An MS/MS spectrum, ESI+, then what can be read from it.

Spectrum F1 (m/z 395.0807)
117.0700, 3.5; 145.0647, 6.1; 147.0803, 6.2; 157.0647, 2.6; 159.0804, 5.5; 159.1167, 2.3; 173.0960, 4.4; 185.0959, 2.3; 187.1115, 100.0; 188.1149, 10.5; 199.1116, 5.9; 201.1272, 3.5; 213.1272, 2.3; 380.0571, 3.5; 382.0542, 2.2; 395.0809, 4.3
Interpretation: Tentative formulas, best first: C19H21ClO5P+, score 0.24; C20H21Cl2O4+, score 0.10. By mass alone: 159.0804 C11H11O+, 147.0803 C10H11O+, 145.0647 C10H9O+. Elutes at 599 s.

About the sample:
Source given for the study: environmental samples
Instrument: Q Exactive HF
Preparation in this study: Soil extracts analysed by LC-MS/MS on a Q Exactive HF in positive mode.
Run details: material: forest soil; method: positive mode LC-MS/MS, Q Exactive HF; setting: forest
Data set: Tuebingen Forest Soil Meta-Metabolome
